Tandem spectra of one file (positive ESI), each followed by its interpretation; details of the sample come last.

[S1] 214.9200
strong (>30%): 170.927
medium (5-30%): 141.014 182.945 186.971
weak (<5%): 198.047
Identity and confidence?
Likely inorganic or metal-containing ion. A better scan would help confirm this. Confidence 0.78. Observed at 95 s.

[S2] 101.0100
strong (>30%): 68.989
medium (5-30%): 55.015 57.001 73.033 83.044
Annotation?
Likely inorganic or metal-containing ion. A better scan would help confirm this. Confidence 0.78. Observed at 91 s.

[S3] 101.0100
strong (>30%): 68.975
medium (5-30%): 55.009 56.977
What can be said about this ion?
Likely inorganic or metal-containing ion. A better scan would help confirm this. Confidence 0.78. Observed at 90 s.

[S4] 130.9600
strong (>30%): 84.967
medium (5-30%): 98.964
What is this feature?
Likely inorganic or metal-containing ion. Confidence 0.65. Observed at 94 s.

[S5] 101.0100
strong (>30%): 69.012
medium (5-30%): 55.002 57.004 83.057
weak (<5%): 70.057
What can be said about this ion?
Likely inorganic or metal-containing ion. A better scan would help confirm this. Confidence 0.78. Observed at 92 s.

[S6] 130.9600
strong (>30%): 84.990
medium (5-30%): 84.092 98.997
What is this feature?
Likely inorganic or metal-containing ion. A better scan would help confirm this. Confidence 0.78. Observed at 98 s.

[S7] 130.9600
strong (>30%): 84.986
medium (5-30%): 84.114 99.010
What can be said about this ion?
Likely inorganic or metal-containing ion. A better scan would help confirm this. Confidence 0.78. Observed at 96 s.

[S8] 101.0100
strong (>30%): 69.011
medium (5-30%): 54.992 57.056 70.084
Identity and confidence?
Likely inorganic or metal-containing ion. A better scan would help confirm this. Confidence 0.78. Observed at 98 s.

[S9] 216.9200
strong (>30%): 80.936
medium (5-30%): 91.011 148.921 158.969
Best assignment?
Likely inorganic or metal-containing ion. A better scan would help confirm this. Confidence 0.78. Observed at 104 s.

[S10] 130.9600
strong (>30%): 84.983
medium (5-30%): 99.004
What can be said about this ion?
Likely inorganic or metal-containing ion. A better scan would help confirm this. Confidence 0.78. Observed at 100 s.

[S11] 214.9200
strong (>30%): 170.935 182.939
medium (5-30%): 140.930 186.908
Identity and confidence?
Likely inorganic or metal-containing ion. Confidence 0.80. Observed at 94 s.

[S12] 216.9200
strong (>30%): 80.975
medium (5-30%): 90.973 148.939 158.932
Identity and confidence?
Likely inorganic or metal-containing ion. Confidence 0.65. Observed at 105 s.

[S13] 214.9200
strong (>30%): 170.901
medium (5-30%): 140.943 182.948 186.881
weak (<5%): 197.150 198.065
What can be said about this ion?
Likely inorganic or metal-containing ion. A better scan would help confirm this. Confidence 0.78. Observed at 96 s.

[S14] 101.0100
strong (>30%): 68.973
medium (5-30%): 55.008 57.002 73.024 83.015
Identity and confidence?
Likely inorganic or metal-containing ion. A better scan would help confirm this. Confidence 0.78. Observed at 92 s.

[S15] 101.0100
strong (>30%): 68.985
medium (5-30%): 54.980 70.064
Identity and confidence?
Likely inorganic or metal-containing ion. Confidence 0.65. Observed at 97 s.

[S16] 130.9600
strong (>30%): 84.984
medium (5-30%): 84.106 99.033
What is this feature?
Likely inorganic or metal-containing ion. A better scan would help confirm this. Confidence 0.78. Observed at 97 s.

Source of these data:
Organism or sample type: Homo sapiens
MS platform: LTQ Orbitrap Velos (Thermo Scientific)
This injection: material: maternal plasma
Title: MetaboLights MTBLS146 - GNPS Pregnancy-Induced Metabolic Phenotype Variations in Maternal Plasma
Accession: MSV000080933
